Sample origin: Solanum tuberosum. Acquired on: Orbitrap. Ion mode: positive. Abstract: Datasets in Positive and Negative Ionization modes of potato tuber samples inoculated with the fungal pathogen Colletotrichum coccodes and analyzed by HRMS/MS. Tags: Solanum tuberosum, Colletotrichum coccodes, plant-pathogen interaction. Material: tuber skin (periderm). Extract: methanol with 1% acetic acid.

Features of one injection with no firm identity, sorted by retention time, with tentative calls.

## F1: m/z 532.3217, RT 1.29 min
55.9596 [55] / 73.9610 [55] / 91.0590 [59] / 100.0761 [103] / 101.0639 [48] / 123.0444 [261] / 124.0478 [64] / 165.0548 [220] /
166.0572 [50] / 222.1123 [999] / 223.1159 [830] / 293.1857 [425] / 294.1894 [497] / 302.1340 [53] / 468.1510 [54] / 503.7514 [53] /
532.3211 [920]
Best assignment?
Likely Kukoamine A, O=C(CCc1ccc(O)c(O)c1)NCCCNCCCCNCCCNC(=O)CCc1ccc(O)c(O)c1 (C28H42N4O6, [M+H]+). Class: Phenols. The selected precursor is its M+1 isotope peak. Confidence 0.76.

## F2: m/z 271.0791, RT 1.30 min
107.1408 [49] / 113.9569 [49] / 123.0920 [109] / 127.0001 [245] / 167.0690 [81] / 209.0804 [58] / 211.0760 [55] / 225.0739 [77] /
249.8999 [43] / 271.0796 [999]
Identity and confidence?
Tentative composition C10H16NaO7+. A better scan would help confirm this. Confidence 0.81.
Peak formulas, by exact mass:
- m/z 271.0796 precursor
- m/z 225.0739 C9H14NaO5+ (CH2O2 lost)
- m/z 167.0690 C7H12NaO3+ (C3H4O4 lost)
- m/z 127.0001 C3H4NaO4+ (C7H12O3 lost)

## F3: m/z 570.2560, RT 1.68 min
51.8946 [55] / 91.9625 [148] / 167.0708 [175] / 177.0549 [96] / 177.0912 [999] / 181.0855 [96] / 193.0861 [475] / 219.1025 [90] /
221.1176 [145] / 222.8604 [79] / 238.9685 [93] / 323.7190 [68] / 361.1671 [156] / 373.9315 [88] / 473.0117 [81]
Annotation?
[M+NH4]+ of C27H36O12; a weak lead is COc1cc(C2Oc3c(OC)cc(CCCO)cc3C2COC2OC(CO)C(O)C(O)C2O)cc(OC)c1O or something close to it. Confidence 0.52.
Peak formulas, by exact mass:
- m/z 361.1671 C20H25O6+
- m/z 238.9685 C5H3O11+
- m/z 221.1176 C13H17O3+
- m/z 219.1025 C13H15O3+
- m/z 193.0861 C11H13O3+
- m/z 181.0855 C10H13O3+
- m/z 177.0912 C11H13O2+
- m/z 177.0549 C10H9O3+
- m/z 167.0708 C9H11O3+
Possible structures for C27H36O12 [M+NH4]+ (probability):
- COc1cc(C2Oc3c(OC)cc(CCCO)cc3C2COC2OC(CO)C(O)C(O)C2O)cc(OC)c1O, p=24%
- none of these, p=76%

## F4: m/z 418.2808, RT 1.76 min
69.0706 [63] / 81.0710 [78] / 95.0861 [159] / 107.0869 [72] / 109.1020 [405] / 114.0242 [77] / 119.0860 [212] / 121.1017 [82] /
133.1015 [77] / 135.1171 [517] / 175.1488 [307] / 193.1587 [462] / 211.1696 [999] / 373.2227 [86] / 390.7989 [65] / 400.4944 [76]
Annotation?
C21H40NO7+; most likely C21H36O7 as [M+NH4]+. No structure assigned. Confidence 0.87.
Peak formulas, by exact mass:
- m/z 373.2227 C19H33O7+ (C2H7N lost)
- m/z 211.1696 C13H23O2+
- m/z 193.1587 C13H21O+
- m/z 175.1488 C13H19+
- m/z 135.1171 C10H15+
- m/z 133.1015 C10H13+
- m/z 121.1017 C9H13+
- m/z 119.0860 C9H11+
- m/z 109.1020 C8H13+
- m/z 95.0861 C7H11+
- m/z 81.0710 C6H9+
- m/z 69.0706 C5H9+

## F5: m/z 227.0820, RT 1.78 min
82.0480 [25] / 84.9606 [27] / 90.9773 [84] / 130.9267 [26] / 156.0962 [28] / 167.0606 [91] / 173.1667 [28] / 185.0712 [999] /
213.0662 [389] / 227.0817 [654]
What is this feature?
Tentatively methyl 9H-pyrido[3,4-b]indole-3-carboxylate, COC(=O)c1cc2c(cn1)[nH]c1ccccc12 (C13H10N2O2, [M+H]+). Confidence 0.63.
Peak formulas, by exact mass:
- m/z 227.0817 precursor
- m/z 213.0662 C12H9N2O2+ (CH2 lost)
- m/z 185.0712 C11H9N2O+ (C2H2O lost)
- m/z 167.0606 C11H7N2+ (C2H4O2 lost)
Possible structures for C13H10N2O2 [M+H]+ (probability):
- methyl 9H-pyrido[3,4-b]indole-3-carboxylate, COC(=O)c1cc2c(cn1)[nH]c1ccccc12, p=63%
- COC(=O)c1nccc2c1[nH]c1ccccc12, p=12%
- none of these, p=25%

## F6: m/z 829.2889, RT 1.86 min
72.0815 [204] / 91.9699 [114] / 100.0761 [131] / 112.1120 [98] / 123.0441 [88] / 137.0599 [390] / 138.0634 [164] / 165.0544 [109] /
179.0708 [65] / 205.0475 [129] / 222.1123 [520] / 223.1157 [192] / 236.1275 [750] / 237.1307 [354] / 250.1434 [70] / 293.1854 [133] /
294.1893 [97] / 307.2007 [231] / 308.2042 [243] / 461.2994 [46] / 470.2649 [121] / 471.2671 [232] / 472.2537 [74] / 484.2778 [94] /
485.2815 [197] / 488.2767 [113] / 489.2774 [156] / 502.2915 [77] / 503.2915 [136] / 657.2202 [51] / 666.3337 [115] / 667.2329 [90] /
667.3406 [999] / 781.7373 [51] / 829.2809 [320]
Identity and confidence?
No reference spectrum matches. No formula scored well. Fragments with one fitting formula: 112.1120 C7H14N+, 100.0761 C5H10NO+, 72.0815 C4H10N+.

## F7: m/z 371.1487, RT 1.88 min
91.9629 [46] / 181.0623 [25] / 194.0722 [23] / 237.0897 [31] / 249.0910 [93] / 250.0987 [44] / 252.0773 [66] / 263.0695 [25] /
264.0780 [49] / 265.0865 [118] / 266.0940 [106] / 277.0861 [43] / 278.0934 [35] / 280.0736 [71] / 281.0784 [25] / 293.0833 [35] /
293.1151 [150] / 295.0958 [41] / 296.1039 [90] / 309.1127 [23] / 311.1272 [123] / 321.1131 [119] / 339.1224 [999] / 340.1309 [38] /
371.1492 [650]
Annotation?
C21H23O6+; most likely C21H22O6 as [M+H]+. No structure assigned. Confidence 0.79.
Peak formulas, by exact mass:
- m/z 371.1492 precursor
- m/z 339.1224 C20H19O5+ (CH4O lost)
- m/z 321.1131 C20H17O4+ (CH6O2 lost)
- m/z 311.1272 C19H19O4+ (C2H4O2 lost)
- m/z 295.0958 C18H15O4+ (C3H8O2 lost)
- m/z 277.0861 C18H13O3+ (C3H10O3 lost)
- m/z 266.0940 C17H14O3+•
- m/z 265.0865 C17H13O3+ (C4H10O3 lost)
- m/z 249.0910 C17H13O2+ (C4H10O4 lost)

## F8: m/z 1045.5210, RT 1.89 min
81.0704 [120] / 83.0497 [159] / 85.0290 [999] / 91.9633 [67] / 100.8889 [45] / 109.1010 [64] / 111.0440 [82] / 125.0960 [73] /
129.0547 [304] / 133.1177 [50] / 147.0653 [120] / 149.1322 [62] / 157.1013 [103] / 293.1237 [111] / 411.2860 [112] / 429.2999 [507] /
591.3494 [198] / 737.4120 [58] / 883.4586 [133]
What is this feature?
[M+H]+ of C51H80O22; a weak lead is CC(C(=O)CCC(C)COC1OC(CO)C(O)C(O)C1O)=C1C(=O)CC2C3CC=C4CC(OC5OC(CO)C(OC6OC(C)C(O)C(O)C6O)C(O)C5OC5OC(C)C(O)C(O)C5O)CCC4(C)C3CCC12C or something close to it. Class: Steroids and steroid derivatives. Confidence 0.50.
Peak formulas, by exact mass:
- m/z 883.4586 C41H71O20+ (C10H10O2 lost)
- m/z 737.4120 C39H61O13+
- m/z 429.2999 C27H41O4+
- m/z 293.1237 C12H21O8+
- m/z 157.1013 C12H13+
- m/z 149.1322 C11H17+
- m/z 147.0653 C6H11O4+
- m/z 129.0547 C6H9O3+
- m/z 125.0960 C8H13O+
- m/z 111.0440 C6H7O2+
- m/z 109.1010 C8H13+
- m/z 85.0290 C4H5O2+
- m/z 83.0497 C5H7O+
- m/z 81.0704 C6H9+
